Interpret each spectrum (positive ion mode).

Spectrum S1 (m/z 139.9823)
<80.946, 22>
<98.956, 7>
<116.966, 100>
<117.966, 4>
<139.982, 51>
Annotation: Reads as inorganic or metal-containing ion. This scan alone may not settle the call. RT 2.5 min.

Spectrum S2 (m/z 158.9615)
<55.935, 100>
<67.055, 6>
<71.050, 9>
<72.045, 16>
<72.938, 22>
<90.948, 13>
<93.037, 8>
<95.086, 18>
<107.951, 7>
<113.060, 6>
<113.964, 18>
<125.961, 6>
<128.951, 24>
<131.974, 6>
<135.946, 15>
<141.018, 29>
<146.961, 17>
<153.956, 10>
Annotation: Likely iron adduct ion: FeC3H5NO3+. RT 2.5 min.

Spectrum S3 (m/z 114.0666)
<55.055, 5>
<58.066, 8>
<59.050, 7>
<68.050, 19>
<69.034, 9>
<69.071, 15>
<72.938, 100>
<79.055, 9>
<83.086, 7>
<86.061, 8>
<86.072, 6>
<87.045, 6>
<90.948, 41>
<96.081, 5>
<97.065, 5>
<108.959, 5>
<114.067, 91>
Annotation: Best ion formula, uncertain: C4H8N3O+. RT 2.5 min.

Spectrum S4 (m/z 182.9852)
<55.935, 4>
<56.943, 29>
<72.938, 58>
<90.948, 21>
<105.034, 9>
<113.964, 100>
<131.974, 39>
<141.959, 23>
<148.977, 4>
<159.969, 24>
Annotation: Reads as inorganic or metal-containing ion. RT 2.5 min.

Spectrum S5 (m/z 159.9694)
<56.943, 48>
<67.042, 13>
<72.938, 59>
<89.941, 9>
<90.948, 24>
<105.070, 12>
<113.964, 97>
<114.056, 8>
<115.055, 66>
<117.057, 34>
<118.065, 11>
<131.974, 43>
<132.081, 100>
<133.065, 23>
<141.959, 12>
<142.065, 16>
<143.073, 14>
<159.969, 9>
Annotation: Likely iron adduct ion: FeC3H6NO3+. RT 2.5 min.

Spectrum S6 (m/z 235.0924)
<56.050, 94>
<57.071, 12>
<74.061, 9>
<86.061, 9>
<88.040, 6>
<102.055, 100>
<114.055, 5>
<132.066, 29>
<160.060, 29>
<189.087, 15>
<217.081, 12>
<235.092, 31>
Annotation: Likely Ethylenediaminetriacetic acid, O=C(O)CNCCN(CC(=O)O)CC(=O)O (C8H14N2O6, [M+H]+). Class: Carboxylic acids and derivatives. RT 2.5 min.
Peak formulas, by exact mass: 235.092 = C8H15N2O6+ (precursor); 189.087 = C7H13N2O4+; 160.060 = C6H10NO4+ (*CCN(CC(=O)O)CC(=O)O); 132.066 = C5H10NO3+; 114.055 = C5H8NO2+; 102.055 = C4H8NO2+ (*CCNCC(=O)O); 88.040 = C3H6NO2+; 86.061 = C4H8NO+; 74.061 = C3H8NO+; 57.071 = C4H9+; 56.050 = C3H6N+
Ranked candidates for C8H14N2O6 [M+H]+: Ethylenediaminetriacetic acid, O=C(O)CNCCN(CC(=O)O)CC(=O)O (0.70); none of these (0.30)

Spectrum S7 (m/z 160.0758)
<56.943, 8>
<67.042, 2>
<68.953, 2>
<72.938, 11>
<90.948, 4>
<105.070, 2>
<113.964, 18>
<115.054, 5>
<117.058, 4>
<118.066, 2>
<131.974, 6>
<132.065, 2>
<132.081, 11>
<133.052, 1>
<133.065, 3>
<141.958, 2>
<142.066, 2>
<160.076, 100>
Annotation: The ion is C10H10NO+. This scan alone may not settle the call. RT 2.5 min.

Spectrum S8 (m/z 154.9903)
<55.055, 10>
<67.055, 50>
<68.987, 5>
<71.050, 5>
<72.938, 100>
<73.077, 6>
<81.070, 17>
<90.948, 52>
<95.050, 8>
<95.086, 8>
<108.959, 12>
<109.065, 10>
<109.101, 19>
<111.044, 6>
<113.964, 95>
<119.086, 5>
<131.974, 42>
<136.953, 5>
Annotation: Likely iron adduct ion: FeC4H7N2O+. RT 2.6 min.

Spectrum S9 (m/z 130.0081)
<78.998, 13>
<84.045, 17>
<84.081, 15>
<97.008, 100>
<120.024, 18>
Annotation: Likely aluminium adduct ion: AlC3H5NO3+. RT 2.6 min.

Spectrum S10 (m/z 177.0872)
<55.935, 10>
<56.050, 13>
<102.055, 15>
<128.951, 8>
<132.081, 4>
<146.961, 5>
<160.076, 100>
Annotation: The ion is C6H13N2O4+. Some main peaks are unassigned, so the spectrum may be mixed. RT 2.6 min.

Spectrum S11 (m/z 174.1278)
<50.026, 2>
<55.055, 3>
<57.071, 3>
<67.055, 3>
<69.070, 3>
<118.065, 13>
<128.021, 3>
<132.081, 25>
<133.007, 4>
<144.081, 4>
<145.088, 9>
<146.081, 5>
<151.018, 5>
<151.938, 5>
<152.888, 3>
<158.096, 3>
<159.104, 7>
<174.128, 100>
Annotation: Likely 2,2,4-Trimethyl-1,2-dihydroquinoline, CC1=CC(C)(C)Nc2ccccc21 (C12H15N, [M+H]+). This scan alone may not settle the call. RT 2.6 min.
Peak formulas, by exact mass: 174.128 = C12H16N+ (precursor); 144.081 = C10H10N+; 132.081 = C9H10N+; 118.065 = C8H8N+; 69.070 = C5H9+; 67.055 = C5H7+; 57.071 = C4H9+; 55.055 = C4H7+
Ranked candidates for C12H15N [M+H]+: 2,2,4-Trimethyl-1,2-dihydroquinoline, CC1=CC(C)(C)Nc2ccccc21 (0.82); none of these (0.18)

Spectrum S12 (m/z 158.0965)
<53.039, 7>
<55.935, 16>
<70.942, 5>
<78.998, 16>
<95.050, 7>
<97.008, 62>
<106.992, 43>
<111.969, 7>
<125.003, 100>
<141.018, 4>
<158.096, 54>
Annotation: Small ions: 53.039 C4H5+. No confident formula. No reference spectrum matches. RT 2.6 min.

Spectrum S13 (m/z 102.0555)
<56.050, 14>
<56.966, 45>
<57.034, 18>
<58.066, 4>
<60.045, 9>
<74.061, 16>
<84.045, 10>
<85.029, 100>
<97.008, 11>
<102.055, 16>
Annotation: Likely formula C4H7NO2 ([M+H]+, ion C4H8NO2+). RT 2.6 min.
Peak formulas, by exact mass: 102.055 = C4H8NO2+ (precursor); 85.029 = C4H5O2+; 84.045 = C4H6NO+; 74.061 = C3H8NO+; 60.045 = C2H6NO+; 58.066 = C3H8N+; 57.034 = C3H5O+; 56.050 = C3H6N+
Ranked candidates for C4H7NO2 [M+H]+: Acetoacetamide, CC(=O)CC(N)=O (0.27); none of these (0.73)

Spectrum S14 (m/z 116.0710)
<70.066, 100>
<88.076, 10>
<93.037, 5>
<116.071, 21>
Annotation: [M+H]+ of C5H9NO2; best candidate, uncertain: Proline, O=C(O)C1CCCN1. RT 2.6 min.
Peak formulas, by exact mass: 116.071 = C5H10NO2+ (precursor); 88.076 = C4H10NO+; 70.066 = C4H8N+
Ranked candidates for C5H9NO2 [M+H]+: Proline, O=C(O)C1CCCN1 (0.64); none of these (0.36)

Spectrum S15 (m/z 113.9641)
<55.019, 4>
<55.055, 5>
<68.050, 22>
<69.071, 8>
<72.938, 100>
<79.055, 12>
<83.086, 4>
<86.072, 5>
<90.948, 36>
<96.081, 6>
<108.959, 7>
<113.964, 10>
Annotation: Likely iron adduct ion: FeC2H4NO+. RT 2.6 min.

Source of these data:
Species: Mus musculus
Instrument: Q Exactive
Preparation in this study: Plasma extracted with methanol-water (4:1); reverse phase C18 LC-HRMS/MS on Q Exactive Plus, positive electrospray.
Material: blood plasma
Method: C18 positive, Q Exactive Plus
Treatment: control diet
Extract: methanol-water (4:1)
Strain: C57Bl/6j
Health: healthy
Project: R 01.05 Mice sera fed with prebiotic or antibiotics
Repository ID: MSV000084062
